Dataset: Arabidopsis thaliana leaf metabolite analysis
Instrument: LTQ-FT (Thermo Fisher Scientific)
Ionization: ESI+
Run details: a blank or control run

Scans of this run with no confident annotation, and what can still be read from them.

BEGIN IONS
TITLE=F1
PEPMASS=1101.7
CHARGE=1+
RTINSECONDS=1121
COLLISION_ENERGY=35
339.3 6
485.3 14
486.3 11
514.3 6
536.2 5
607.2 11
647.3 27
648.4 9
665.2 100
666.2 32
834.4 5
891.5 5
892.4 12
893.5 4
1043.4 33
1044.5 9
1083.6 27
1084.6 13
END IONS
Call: Tentatively Aureobasidin A, CCC(C)C1NC(=O)C2CCCN2C(=O)C(Cc2ccccc2)N(C)C(=O)C(Cc2ccccc2)NC(=O)C(C(C)C)N(C)C(=O)C(C(C)CC)OC(=O)C(C(C)(C)O)N(C)C(=O)C(CC(C)C)NC(=O)C(C(C)C)N(C)C1=O or a related isomer (C60H92N8O11, [M+H]+). This scan alone may not settle the call. Estimated probability 0.52.
Ranked candidates for C60H92N8O11 [M+H]+: Aureobasidin A, CCC(C)C1NC(=O)C2CCCN2C(=O)C(Cc2ccccc2)N(C)C(=O)C(Cc2ccccc2)NC(=O)C(C(C)C)N(C)C(=O)C(C(C)CC)OC(=O)C(C(C)(C)O)N(C)C(=O)C(CC(C)C)NC(=O)C(C(C)C)N(C)C1=O (0.52); CCC(C)C1OC(=O)C(C(C)(C)O)N(C)C(=O)C(CC(C)C)NC(=O)C(C(C)C)N(C)C(=O)C(CC(C)C)NC(=O)C2CCCN2C(=O)C(Cc2ccccc2)N(C)C(=O)C(Cc2ccccc2)NC(=O)C(C(C)C)N(C)C1=O (0.03); something else (0.45)

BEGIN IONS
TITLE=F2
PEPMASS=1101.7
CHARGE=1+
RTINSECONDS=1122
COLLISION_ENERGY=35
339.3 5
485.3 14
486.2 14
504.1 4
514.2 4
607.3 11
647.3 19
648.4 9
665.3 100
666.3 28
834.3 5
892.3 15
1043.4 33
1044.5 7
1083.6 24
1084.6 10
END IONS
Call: Tentatively Aureobasidin A, CCC(C)C1NC(=O)C2CCCN2C(=O)C(Cc2ccccc2)N(C)C(=O)C(Cc2ccccc2)NC(=O)C(C(C)C)N(C)C(=O)C(C(C)CC)OC(=O)C(C(C)(C)O)N(C)C(=O)C(CC(C)C)NC(=O)C(C(C)C)N(C)C1=O or a related isomer (C60H92N8O11, [M+H]+). Estimated probability 0.62.
Ranked candidates for C60H92N8O11 [M+H]+: Aureobasidin A, CCC(C)C1NC(=O)C2CCCN2C(=O)C(Cc2ccccc2)N(C)C(=O)C(Cc2ccccc2)NC(=O)C(C(C)C)N(C)C(=O)C(C(C)CC)OC(=O)C(C(C)(C)O)N(C)C(=O)C(CC(C)C)NC(=O)C(C(C)C)N(C)C1=O (0.62); something else (0.38)

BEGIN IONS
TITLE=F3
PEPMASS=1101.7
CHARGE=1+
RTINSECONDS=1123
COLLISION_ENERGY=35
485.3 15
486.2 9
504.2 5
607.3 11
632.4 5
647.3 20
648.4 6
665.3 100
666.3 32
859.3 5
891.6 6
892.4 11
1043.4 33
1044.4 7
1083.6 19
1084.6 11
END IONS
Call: Tentatively Aureobasidin A, CCC(C)C1NC(=O)C2CCCN2C(=O)C(Cc2ccccc2)N(C)C(=O)C(Cc2ccccc2)NC(=O)C(C(C)C)N(C)C(=O)C(C(C)CC)OC(=O)C(C(C)(C)O)N(C)C(=O)C(CC(C)C)NC(=O)C(C(C)C)N(C)C1=O or a related isomer (C60H92N8O11, [M+H]+). This scan alone may not settle the call. Estimated probability 0.52.
Ranked candidates for C60H92N8O11 [M+H]+: Aureobasidin A, CCC(C)C1NC(=O)C2CCCN2C(=O)C(Cc2ccccc2)N(C)C(=O)C(Cc2ccccc2)NC(=O)C(C(C)C)N(C)C(=O)C(C(C)CC)OC(=O)C(C(C)(C)O)N(C)C(=O)C(CC(C)C)NC(=O)C(C(C)C)N(C)C1=O (0.52); CCC(C)C1OC(=O)C(C(C)(C)O)N(C)C(=O)C(CC(C)C)NC(=O)C(C(C)C)N(C)C(=O)C(CC(C)C)NC(=O)C2CCCN2C(=O)C(Cc2ccccc2)N(C)C(=O)C(Cc2ccccc2)NC(=O)C(C(C)C)N(C)C1=O (0.03); something else (0.45)

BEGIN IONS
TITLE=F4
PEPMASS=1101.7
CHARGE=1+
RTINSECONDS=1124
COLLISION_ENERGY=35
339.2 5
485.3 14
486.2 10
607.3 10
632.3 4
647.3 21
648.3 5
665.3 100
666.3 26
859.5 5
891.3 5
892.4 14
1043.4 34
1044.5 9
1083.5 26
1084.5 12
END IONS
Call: Tentatively Aureobasidin A, CCC(C)C1NC(=O)C2CCCN2C(=O)C(Cc2ccccc2)N(C)C(=O)C(Cc2ccccc2)NC(=O)C(C(C)C)N(C)C(=O)C(C(C)CC)OC(=O)C(C(C)(C)O)N(C)C(=O)C(CC(C)C)NC(=O)C(C(C)C)N(C)C1=O or a related isomer (C60H92N8O11, [M+H]+). This scan alone may not settle the call. Estimated probability 0.52.
Ranked candidates for C60H92N8O11 [M+H]+: Aureobasidin A, CCC(C)C1NC(=O)C2CCCN2C(=O)C(Cc2ccccc2)N(C)C(=O)C(Cc2ccccc2)NC(=O)C(C(C)C)N(C)C(=O)C(C(C)CC)OC(=O)C(C(C)(C)O)N(C)C(=O)C(CC(C)C)NC(=O)C(C(C)C)N(C)C1=O (0.52); CCC(C)C1OC(=O)C(C(C)(C)O)N(C)C(=O)C(CC(C)C)NC(=O)C(C(C)C)N(C)C(=O)C(CC(C)C)NC(=O)C2CCCN2C(=O)C(Cc2ccccc2)N(C)C(=O)C(Cc2ccccc2)NC(=O)C(C(C)C)N(C)C1=O (0.03); something else (0.45)

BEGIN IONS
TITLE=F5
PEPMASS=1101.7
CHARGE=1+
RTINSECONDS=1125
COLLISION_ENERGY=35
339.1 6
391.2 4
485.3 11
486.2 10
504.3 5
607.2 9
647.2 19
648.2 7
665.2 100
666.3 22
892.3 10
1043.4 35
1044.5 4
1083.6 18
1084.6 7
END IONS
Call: Tentatively Aureobasidin A, CCC(C)C1NC(=O)C2CCCN2C(=O)C(Cc2ccccc2)N(C)C(=O)C(Cc2ccccc2)NC(=O)C(C(C)C)N(C)C(=O)C(C(C)CC)OC(=O)C(C(C)(C)O)N(C)C(=O)C(CC(C)C)NC(=O)C(C(C)C)N(C)C1=O or a related isomer (C60H92N8O11, [M+H]+). This scan alone may not settle the call. Estimated probability 0.52.
Ranked candidates for C60H92N8O11 [M+H]+: Aureobasidin A, CCC(C)C1NC(=O)C2CCCN2C(=O)C(Cc2ccccc2)N(C)C(=O)C(Cc2ccccc2)NC(=O)C(C(C)C)N(C)C(=O)C(C(C)CC)OC(=O)C(C(C)(C)O)N(C)C(=O)C(CC(C)C)NC(=O)C(C(C)C)N(C)C1=O (0.52); CCC(C)C1OC(=O)C(C(C)(C)O)N(C)C(=O)C(CC(C)C)NC(=O)C(C(C)C)N(C)C(=O)C(CC(C)C)NC(=O)C2CCCN2C(=O)C(Cc2ccccc2)N(C)C(=O)C(Cc2ccccc2)NC(=O)C(C(C)C)N(C)C1=O (0.03); something else (0.45)

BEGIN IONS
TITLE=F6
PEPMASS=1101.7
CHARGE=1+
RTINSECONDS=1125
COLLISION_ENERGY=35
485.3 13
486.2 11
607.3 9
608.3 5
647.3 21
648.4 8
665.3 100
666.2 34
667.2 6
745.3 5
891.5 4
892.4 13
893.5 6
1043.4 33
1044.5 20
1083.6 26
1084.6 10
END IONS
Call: Fragments: 893.5 C45H65N8O11+, 891.5 C47H67N6O11+, 667.2 C30H35N8O10+, 665.3 C34H41N4O10+. Tentatively Aureobasidin A, CCC(C)C1NC(=O)C2CCCN2C(=O)C(Cc2ccccc2)N(C)C(=O)C(Cc2ccccc2)NC(=O)C(C(C)C)N(C)C(=O)C(C(C)CC)OC(=O)C(C(C)(C)O)N(C)C(=O)C(CC(C)C)NC(=O)C(C(C)C)N(C)C1=O or a related isomer (C60H92N8O11, [M+H]+). Estimated probability 0.56.
Ranked candidates for C60H92N8O11 [M+H]+: Aureobasidin A, CCC(C)C1NC(=O)C2CCCN2C(=O)C(Cc2ccccc2)N(C)C(=O)C(Cc2ccccc2)NC(=O)C(C(C)C)N(C)C(=O)C(C(C)CC)OC(=O)C(C(C)(C)O)N(C)C(=O)C(CC(C)C)NC(=O)C(C(C)C)N(C)C1=O (0.56); something else (0.44)

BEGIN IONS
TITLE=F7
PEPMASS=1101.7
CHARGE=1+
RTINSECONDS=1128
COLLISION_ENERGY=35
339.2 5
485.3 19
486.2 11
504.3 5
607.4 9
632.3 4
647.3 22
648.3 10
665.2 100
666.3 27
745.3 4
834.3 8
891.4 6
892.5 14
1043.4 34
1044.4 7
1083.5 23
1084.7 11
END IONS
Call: Tentatively Aureobasidin A, CCC(C)C1NC(=O)C2CCCN2C(=O)C(Cc2ccccc2)N(C)C(=O)C(Cc2ccccc2)NC(=O)C(C(C)C)N(C)C(=O)C(C(C)CC)OC(=O)C(C(C)(C)O)N(C)C(=O)C(CC(C)C)NC(=O)C(C(C)C)N(C)C1=O or a related isomer (C60H92N8O11, [M+H]+). Estimated probability 0.56.
Ranked candidates for C60H92N8O11 [M+H]+: Aureobasidin A, CCC(C)C1NC(=O)C2CCCN2C(=O)C(Cc2ccccc2)N(C)C(=O)C(Cc2ccccc2)NC(=O)C(C(C)C)N(C)C(=O)C(C(C)CC)OC(=O)C(C(C)(C)O)N(C)C(=O)C(CC(C)C)NC(=O)C(C(C)C)N(C)C1=O (0.56); something else (0.44)

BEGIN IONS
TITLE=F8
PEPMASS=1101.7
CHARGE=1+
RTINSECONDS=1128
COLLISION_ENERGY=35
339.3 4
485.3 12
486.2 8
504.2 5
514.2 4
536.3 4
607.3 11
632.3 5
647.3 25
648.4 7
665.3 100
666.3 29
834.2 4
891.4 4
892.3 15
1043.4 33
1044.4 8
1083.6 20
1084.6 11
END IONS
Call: Tentatively Aureobasidin A, CCC(C)C1NC(=O)C2CCCN2C(=O)C(Cc2ccccc2)N(C)C(=O)C(Cc2ccccc2)NC(=O)C(C(C)C)N(C)C(=O)C(C(C)CC)OC(=O)C(C(C)(C)O)N(C)C(=O)C(CC(C)C)NC(=O)C(C(C)C)N(C)C1=O or a related isomer (C60H92N8O11, [M+H]+). Estimated probability 0.51.
Ranked candidates for C60H92N8O11 [M+H]+: Aureobasidin A, CCC(C)C1NC(=O)C2CCCN2C(=O)C(Cc2ccccc2)N(C)C(=O)C(Cc2ccccc2)NC(=O)C(C(C)C)N(C)C(=O)C(C(C)CC)OC(=O)C(C(C)(C)O)N(C)C(=O)C(CC(C)C)NC(=O)C(C(C)C)N(C)C1=O (0.32); something else (0.68)

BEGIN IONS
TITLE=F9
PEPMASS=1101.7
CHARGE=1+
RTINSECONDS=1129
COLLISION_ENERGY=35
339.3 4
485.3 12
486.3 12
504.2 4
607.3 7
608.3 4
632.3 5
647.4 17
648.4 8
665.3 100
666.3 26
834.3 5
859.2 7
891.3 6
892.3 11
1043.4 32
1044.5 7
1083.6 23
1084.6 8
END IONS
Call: Tentatively Aureobasidin A, CCC(C)C1NC(=O)C2CCCN2C(=O)C(Cc2ccccc2)N(C)C(=O)C(Cc2ccccc2)NC(=O)C(C(C)C)N(C)C(=O)C(C(C)CC)OC(=O)C(C(C)(C)O)N(C)C(=O)C(CC(C)C)NC(=O)C(C(C)C)N(C)C1=O or a related isomer (C60H92N8O11, [M+H]+). This scan alone may not settle the call. Estimated probability 0.52.
Ranked candidates for C60H92N8O11 [M+H]+: Aureobasidin A, CCC(C)C1NC(=O)C2CCCN2C(=O)C(Cc2ccccc2)N(C)C(=O)C(Cc2ccccc2)NC(=O)C(C(C)C)N(C)C(=O)C(C(C)CC)OC(=O)C(C(C)(C)O)N(C)C(=O)C(CC(C)C)NC(=O)C(C(C)C)N(C)C1=O (0.52); CCC(C)C1OC(=O)C(C(C)(C)O)N(C)C(=O)C(CC(C)C)NC(=O)C(C(C)C)N(C)C(=O)C(CC(C)C)NC(=O)C2CCCN2C(=O)C(Cc2ccccc2)N(C)C(=O)C(Cc2ccccc2)NC(=O)C(C(C)C)N(C)C1=O (0.03); something else (0.45)

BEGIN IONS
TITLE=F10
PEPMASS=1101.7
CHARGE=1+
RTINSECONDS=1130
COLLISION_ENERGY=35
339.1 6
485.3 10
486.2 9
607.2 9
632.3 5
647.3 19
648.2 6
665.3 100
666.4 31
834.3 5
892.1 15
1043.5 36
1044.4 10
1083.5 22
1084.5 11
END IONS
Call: Tentatively Aureobasidin A, CCC(C)C1NC(=O)C2CCCN2C(=O)C(Cc2ccccc2)N(C)C(=O)C(Cc2ccccc2)NC(=O)C(C(C)C)N(C)C(=O)C(C(C)CC)OC(=O)C(C(C)(C)O)N(C)C(=O)C(CC(C)C)NC(=O)C(C(C)C)N(C)C1=O or a related isomer (C60H92N8O11, [M+H]+). This scan alone may not settle the call. Estimated probability 0.52.
Ranked candidates for C60H92N8O11 [M+H]+: Aureobasidin A, CCC(C)C1NC(=O)C2CCCN2C(=O)C(Cc2ccccc2)N(C)C(=O)C(Cc2ccccc2)NC(=O)C(C(C)C)N(C)C(=O)C(C(C)CC)OC(=O)C(C(C)(C)O)N(C)C(=O)C(CC(C)C)NC(=O)C(C(C)C)N(C)C1=O (0.52); CCC(C)C1OC(=O)C(C(C)(C)O)N(C)C(=O)C(CC(C)C)NC(=O)C(C(C)C)N(C)C(=O)C(CC(C)C)NC(=O)C2CCCN2C(=O)C(Cc2ccccc2)N(C)C(=O)C(Cc2ccccc2)NC(=O)C(C(C)C)N(C)C1=O (0.03); something else (0.45)

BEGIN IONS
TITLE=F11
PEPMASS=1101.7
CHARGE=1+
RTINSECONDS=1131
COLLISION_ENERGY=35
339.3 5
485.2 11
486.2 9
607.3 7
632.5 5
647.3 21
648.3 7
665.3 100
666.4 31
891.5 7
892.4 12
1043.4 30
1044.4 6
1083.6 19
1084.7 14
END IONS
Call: Tentatively Aureobasidin A, CCC(C)C1NC(=O)C2CCCN2C(=O)C(Cc2ccccc2)N(C)C(=O)C(Cc2ccccc2)NC(=O)C(C(C)C)N(C)C(=O)C(C(C)CC)OC(=O)C(C(C)(C)O)N(C)C(=O)C(CC(C)C)NC(=O)C(C(C)C)N(C)C1=O or a related isomer (C60H92N8O11, [M+H]+). This scan alone may not settle the call. Estimated probability 0.52.
Ranked candidates for C60H92N8O11 [M+H]+: Aureobasidin A, CCC(C)C1NC(=O)C2CCCN2C(=O)C(Cc2ccccc2)N(C)C(=O)C(Cc2ccccc2)NC(=O)C(C(C)C)N(C)C(=O)C(C(C)CC)OC(=O)C(C(C)(C)O)N(C)C(=O)C(CC(C)C)NC(=O)C(C(C)C)N(C)C1=O (0.52); CCC(C)C1OC(=O)C(C(C)(C)O)N(C)C(=O)C(CC(C)C)NC(=O)C(C(C)C)N(C)C(=O)C(CC(C)C)NC(=O)C2CCCN2C(=O)C(Cc2ccccc2)N(C)C(=O)C(Cc2ccccc2)NC(=O)C(C(C)C)N(C)C1=O (0.03); something else (0.45)

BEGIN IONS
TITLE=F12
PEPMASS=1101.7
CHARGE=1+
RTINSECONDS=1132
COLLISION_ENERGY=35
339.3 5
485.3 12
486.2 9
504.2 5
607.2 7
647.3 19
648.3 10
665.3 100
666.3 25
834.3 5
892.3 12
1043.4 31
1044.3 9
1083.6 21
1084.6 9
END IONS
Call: Tentatively Aureobasidin A, CCC(C)C1NC(=O)C2CCCN2C(=O)C(Cc2ccccc2)N(C)C(=O)C(Cc2ccccc2)NC(=O)C(C(C)C)N(C)C(=O)C(C(C)CC)OC(=O)C(C(C)(C)O)N(C)C(=O)C(CC(C)C)NC(=O)C(C(C)C)N(C)C1=O or a related isomer (C60H92N8O11, [M+H]+). This scan alone may not settle the call. Estimated probability 0.52.
Ranked candidates for C60H92N8O11 [M+H]+: Aureobasidin A, CCC(C)C1NC(=O)C2CCCN2C(=O)C(Cc2ccccc2)N(C)C(=O)C(Cc2ccccc2)NC(=O)C(C(C)C)N(C)C(=O)C(C(C)CC)OC(=O)C(C(C)(C)O)N(C)C(=O)C(CC(C)C)NC(=O)C(C(C)C)N(C)C1=O (0.52); CCC(C)C1OC(=O)C(C(C)(C)O)N(C)C(=O)C(CC(C)C)NC(=O)C(C(C)C)N(C)C(=O)C(CC(C)C)NC(=O)C2CCCN2C(=O)C(Cc2ccccc2)N(C)C(=O)C(Cc2ccccc2)NC(=O)C(C(C)C)N(C)C1=O (0.03); something else (0.45)

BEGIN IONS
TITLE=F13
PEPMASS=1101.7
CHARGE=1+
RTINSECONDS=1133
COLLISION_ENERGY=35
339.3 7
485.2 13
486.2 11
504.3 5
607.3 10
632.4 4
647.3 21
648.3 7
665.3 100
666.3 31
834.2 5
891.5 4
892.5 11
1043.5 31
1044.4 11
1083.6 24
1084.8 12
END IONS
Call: Tentatively Aureobasidin A, CCC(C)C1NC(=O)C2CCCN2C(=O)C(Cc2ccccc2)N(C)C(=O)C(Cc2ccccc2)NC(=O)C(C(C)C)N(C)C(=O)C(C(C)CC)OC(=O)C(C(C)(C)O)N(C)C(=O)C(CC(C)C)NC(=O)C(C(C)C)N(C)C1=O or a related isomer (C60H92N8O11, [M+H]+). This scan alone may not settle the call. Estimated probability 0.52.
Ranked candidates for C60H92N8O11 [M+H]+: Aureobasidin A, CCC(C)C1NC(=O)C2CCCN2C(=O)C(Cc2ccccc2)N(C)C(=O)C(Cc2ccccc2)NC(=O)C(C(C)C)N(C)C(=O)C(C(C)CC)OC(=O)C(C(C)(C)O)N(C)C(=O)C(CC(C)C)NC(=O)C(C(C)C)N(C)C1=O (0.52); CCC(C)C1OC(=O)C(C(C)(C)O)N(C)C(=O)C(CC(C)C)NC(=O)C(C(C)C)N(C)C(=O)C(CC(C)C)NC(=O)C2CCCN2C(=O)C(Cc2ccccc2)N(C)C(=O)C(Cc2ccccc2)NC(=O)C(C(C)C)N(C)C1=O (0.03); something else (0.45)

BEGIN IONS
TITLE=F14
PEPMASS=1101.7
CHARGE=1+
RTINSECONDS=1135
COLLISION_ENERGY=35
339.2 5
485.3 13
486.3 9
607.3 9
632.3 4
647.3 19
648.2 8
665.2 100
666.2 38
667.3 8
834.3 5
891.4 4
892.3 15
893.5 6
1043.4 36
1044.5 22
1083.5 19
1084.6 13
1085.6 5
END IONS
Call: Tentatively Aureobasidin A, CCC(C)C1NC(=O)C2CCCN2C(=O)C(Cc2ccccc2)N(C)C(=O)C(Cc2ccccc2)NC(=O)C(C(C)C)N(C)C(=O)C(C(C)CC)OC(=O)C(C(C)(C)O)N(C)C(=O)C(CC(C)C)NC(=O)C(C(C)C)N(C)C1=O or a related isomer (C60H92N8O11, [M+H]+). This scan alone may not settle the call. Estimated probability 0.52.
Ranked candidates for C60H92N8O11 [M+H]+: Aureobasidin A, CCC(C)C1NC(=O)C2CCCN2C(=O)C(Cc2ccccc2)N(C)C(=O)C(Cc2ccccc2)NC(=O)C(C(C)C)N(C)C(=O)C(C(C)CC)OC(=O)C(C(C)(C)O)N(C)C(=O)C(CC(C)C)NC(=O)C(C(C)C)N(C)C1=O (0.52); CCC(C)C1OC(=O)C(C(C)(C)O)N(C)C(=O)C(CC(C)C)NC(=O)C(C(C)C)N(C)C(=O)C(CC(C)C)NC(=O)C2CCCN2C(=O)C(Cc2ccccc2)N(C)C(=O)C(Cc2ccccc2)NC(=O)C(C(C)C)N(C)C1=O (0.03); something else (0.45)

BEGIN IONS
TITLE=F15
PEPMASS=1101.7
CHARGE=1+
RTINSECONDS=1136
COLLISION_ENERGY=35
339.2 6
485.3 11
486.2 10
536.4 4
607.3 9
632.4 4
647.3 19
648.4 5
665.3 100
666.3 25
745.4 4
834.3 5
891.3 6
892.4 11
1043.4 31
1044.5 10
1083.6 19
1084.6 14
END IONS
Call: Tentatively Aureobasidin A, CCC(C)C1NC(=O)C2CCCN2C(=O)C(Cc2ccccc2)N(C)C(=O)C(Cc2ccccc2)NC(=O)C(C(C)C)N(C)C(=O)C(C(C)CC)OC(=O)C(C(C)(C)O)N(C)C(=O)C(CC(C)C)NC(=O)C(C(C)C)N(C)C1=O or a related isomer (C60H92N8O11, [M+H]+). This scan alone may not settle the call. Estimated probability 0.52.
Ranked candidates for C60H92N8O11 [M+H]+: Aureobasidin A, CCC(C)C1NC(=O)C2CCCN2C(=O)C(Cc2ccccc2)N(C)C(=O)C(Cc2ccccc2)NC(=O)C(C(C)C)N(C)C(=O)C(C(C)CC)OC(=O)C(C(C)(C)O)N(C)C(=O)C(CC(C)C)NC(=O)C(C(C)C)N(C)C1=O (0.52); CCC(C)C1OC(=O)C(C(C)(C)O)N(C)C(=O)C(CC(C)C)NC(=O)C(C(C)C)N(C)C(=O)C(CC(C)C)NC(=O)C2CCCN2C(=O)C(Cc2ccccc2)N(C)C(=O)C(Cc2ccccc2)NC(=O)C(C(C)C)N(C)C1=O (0.03); something else (0.45)

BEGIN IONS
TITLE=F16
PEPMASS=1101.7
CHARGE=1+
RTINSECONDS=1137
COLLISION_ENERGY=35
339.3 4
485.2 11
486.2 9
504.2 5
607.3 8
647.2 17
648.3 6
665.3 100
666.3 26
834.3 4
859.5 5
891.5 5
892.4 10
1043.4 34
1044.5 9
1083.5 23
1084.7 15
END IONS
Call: Tentatively Aureobasidin A, CCC(C)C1NC(=O)C2CCCN2C(=O)C(Cc2ccccc2)N(C)C(=O)C(Cc2ccccc2)NC(=O)C(C(C)C)N(C)C(=O)C(C(C)CC)OC(=O)C(C(C)(C)O)N(C)C(=O)C(CC(C)C)NC(=O)C(C(C)C)N(C)C1=O or a related isomer (C60H92N8O11, [M+H]+). This scan alone may not settle the call. Estimated probability 0.52.
Ranked candidates for C60H92N8O11 [M+H]+: Aureobasidin A, CCC(C)C1NC(=O)C2CCCN2C(=O)C(Cc2ccccc2)N(C)C(=O)C(Cc2ccccc2)NC(=O)C(C(C)C)N(C)C(=O)C(C(C)CC)OC(=O)C(C(C)(C)O)N(C)C(=O)C(CC(C)C)NC(=O)C(C(C)C)N(C)C1=O (0.52); CCC(C)C1OC(=O)C(C(C)(C)O)N(C)C(=O)C(CC(C)C)NC(=O)C(C(C)C)N(C)C(=O)C(CC(C)C)NC(=O)C2CCCN2C(=O)C(Cc2ccccc2)N(C)C(=O)C(Cc2ccccc2)NC(=O)C(C(C)C)N(C)C1=O (0.03); something else (0.45)

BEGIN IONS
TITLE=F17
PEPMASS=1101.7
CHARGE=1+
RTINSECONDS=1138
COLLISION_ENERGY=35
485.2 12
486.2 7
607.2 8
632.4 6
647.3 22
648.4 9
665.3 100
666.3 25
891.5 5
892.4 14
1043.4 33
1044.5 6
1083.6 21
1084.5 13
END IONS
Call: Tentatively Aureobasidin A, CCC(C)C1NC(=O)C2CCCN2C(=O)C(Cc2ccccc2)N(C)C(=O)C(Cc2ccccc2)NC(=O)C(C(C)C)N(C)C(=O)C(C(C)CC)OC(=O)C(C(C)(C)O)N(C)C(=O)C(CC(C)C)NC(=O)C(C(C)C)N(C)C1=O or a related isomer (C60H92N8O11, [M+H]+). This scan alone may not settle the call. Estimated probability 0.52.
Ranked candidates for C60H92N8O11 [M+H]+: Aureobasidin A, CCC(C)C1NC(=O)C2CCCN2C(=O)C(Cc2ccccc2)N(C)C(=O)C(Cc2ccccc2)NC(=O)C(C(C)C)N(C)C(=O)C(C(C)CC)OC(=O)C(C(C)(C)O)N(C)C(=O)C(CC(C)C)NC(=O)C(C(C)C)N(C)C1=O (0.52); CCC(C)C1OC(=O)C(C(C)(C)O)N(C)C(=O)C(CC(C)C)NC(=O)C(C(C)C)N(C)C(=O)C(CC(C)C)NC(=O)C2CCCN2C(=O)C(Cc2ccccc2)N(C)C(=O)C(Cc2ccccc2)NC(=O)C(C(C)C)N(C)C1=O (0.03); something else (0.45)

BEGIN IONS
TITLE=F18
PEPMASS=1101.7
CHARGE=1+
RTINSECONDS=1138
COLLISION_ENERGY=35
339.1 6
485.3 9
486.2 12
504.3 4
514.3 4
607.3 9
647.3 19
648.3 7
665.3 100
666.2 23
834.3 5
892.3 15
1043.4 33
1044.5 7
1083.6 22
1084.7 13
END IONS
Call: Tentatively Aureobasidin A, CCC(C)C1NC(=O)C2CCCN2C(=O)C(Cc2ccccc2)N(C)C(=O)C(Cc2ccccc2)NC(=O)C(C(C)C)N(C)C(=O)C(C(C)CC)OC(=O)C(C(C)(C)O)N(C)C(=O)C(CC(C)C)NC(=O)C(C(C)C)N(C)C1=O or a related isomer (C60H92N8O11, [M+H]+). This scan alone may not settle the call. Estimated probability 0.52.
Ranked candidates for C60H92N8O11 [M+H]+: Aureobasidin A, CCC(C)C1NC(=O)C2CCCN2C(=O)C(Cc2ccccc2)N(C)C(=O)C(Cc2ccccc2)NC(=O)C(C(C)C)N(C)C(=O)C(C(C)CC)OC(=O)C(C(C)(C)O)N(C)C(=O)C(CC(C)C)NC(=O)C(C(C)C)N(C)C1=O (0.52); CCC(C)C1OC(=O)C(C(C)(C)O)N(C)C(=O)C(CC(C)C)NC(=O)C(C(C)C)N(C)C(=O)C(CC(C)C)NC(=O)C2CCCN2C(=O)C(Cc2ccccc2)N(C)C(=O)C(Cc2ccccc2)NC(=O)C(C(C)C)N(C)C1=O (0.03); something else (0.45)

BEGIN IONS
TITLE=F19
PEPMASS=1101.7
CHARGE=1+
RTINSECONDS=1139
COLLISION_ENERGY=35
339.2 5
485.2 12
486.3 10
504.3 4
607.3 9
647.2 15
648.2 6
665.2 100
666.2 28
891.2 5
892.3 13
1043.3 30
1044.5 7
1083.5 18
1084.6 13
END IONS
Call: Tentatively Aureobasidin A, CCC(C)C1NC(=O)C2CCCN2C(=O)C(Cc2ccccc2)N(C)C(=O)C(Cc2ccccc2)NC(=O)C(C(C)C)N(C)C(=O)C(C(C)CC)OC(=O)C(C(C)(C)O)N(C)C(=O)C(CC(C)C)NC(=O)C(C(C)C)N(C)C1=O or a related isomer (C60H92N8O11, [M+H]+). This scan alone may not settle the call. Estimated probability 0.52.
Ranked candidates for C60H92N8O11 [M+H]+: Aureobasidin A, CCC(C)C1NC(=O)C2CCCN2C(=O)C(Cc2ccccc2)N(C)C(=O)C(Cc2ccccc2)NC(=O)C(C(C)C)N(C)C(=O)C(C(C)CC)OC(=O)C(C(C)(C)O)N(C)C(=O)C(CC(C)C)NC(=O)C(C(C)C)N(C)C1=O (0.52); CCC(C)C1OC(=O)C(C(C)(C)O)N(C)C(=O)C(CC(C)C)NC(=O)C(C(C)C)N(C)C(=O)C(CC(C)C)NC(=O)C2CCCN2C(=O)C(Cc2ccccc2)N(C)C(=O)C(Cc2ccccc2)NC(=O)C(C(C)C)N(C)C1=O (0.03); something else (0.45)

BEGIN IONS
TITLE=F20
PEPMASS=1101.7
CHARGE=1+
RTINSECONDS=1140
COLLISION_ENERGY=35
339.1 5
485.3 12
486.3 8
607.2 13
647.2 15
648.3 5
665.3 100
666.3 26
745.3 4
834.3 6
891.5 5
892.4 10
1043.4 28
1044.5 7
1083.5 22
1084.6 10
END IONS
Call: Tentatively Aureobasidin A, CCC(C)C1NC(=O)C2CCCN2C(=O)C(Cc2ccccc2)N(C)C(=O)C(Cc2ccccc2)NC(=O)C(C(C)C)N(C)C(=O)C(C(C)CC)OC(=O)C(C(C)(C)O)N(C)C(=O)C(CC(C)C)NC(=O)C(C(C)C)N(C)C1=O or a related isomer (C60H92N8O11, [M+H]+). Estimated probability 0.56.
Ranked candidates for C60H92N8O11 [M+H]+: Aureobasidin A, CCC(C)C1NC(=O)C2CCCN2C(=O)C(Cc2ccccc2)N(C)C(=O)C(Cc2ccccc2)NC(=O)C(C(C)C)N(C)C(=O)C(C(C)CC)OC(=O)C(C(C)(C)O)N(C)C(=O)C(CC(C)C)NC(=O)C(C(C)C)N(C)C1=O (0.56); something else (0.44)

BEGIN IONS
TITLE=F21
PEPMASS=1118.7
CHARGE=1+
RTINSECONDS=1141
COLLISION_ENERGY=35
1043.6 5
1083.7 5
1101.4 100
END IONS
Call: Best ion formula, uncertain: C60H96N9O11+. Another ion of the same compound would help confirm this.

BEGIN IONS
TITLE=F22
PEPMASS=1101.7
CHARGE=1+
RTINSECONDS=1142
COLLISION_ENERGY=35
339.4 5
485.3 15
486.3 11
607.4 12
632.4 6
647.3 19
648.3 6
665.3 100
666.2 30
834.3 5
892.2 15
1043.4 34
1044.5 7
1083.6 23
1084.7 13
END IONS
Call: Tentatively Aureobasidin A, CCC(C)C1NC(=O)C2CCCN2C(=O)C(Cc2ccccc2)N(C)C(=O)C(Cc2ccccc2)NC(=O)C(C(C)C)N(C)C(=O)C(C(C)CC)OC(=O)C(C(C)(C)O)N(C)C(=O)C(CC(C)C)NC(=O)C(C(C)C)N(C)C1=O or a related isomer (C60H92N8O11, [M+H]+). This scan alone may not settle the call. Estimated probability 0.52.
Ranked candidates for C60H92N8O11 [M+H]+: Aureobasidin A, CCC(C)C1NC(=O)C2CCCN2C(=O)C(Cc2ccccc2)N(C)C(=O)C(Cc2ccccc2)NC(=O)C(C(C)C)N(C)C(=O)C(C(C)CC)OC(=O)C(C(C)(C)O)N(C)C(=O)C(CC(C)C)NC(=O)C(C(C)C)N(C)C1=O (0.52); CCC(C)C1OC(=O)C(C(C)(C)O)N(C)C(=O)C(CC(C)C)NC(=O)C(C(C)C)N(C)C(=O)C(CC(C)C)NC(=O)C2CCCN2C(=O)C(Cc2ccccc2)N(C)C(=O)C(Cc2ccccc2)NC(=O)C(C(C)C)N(C)C1=O (0.03); something else (0.45)
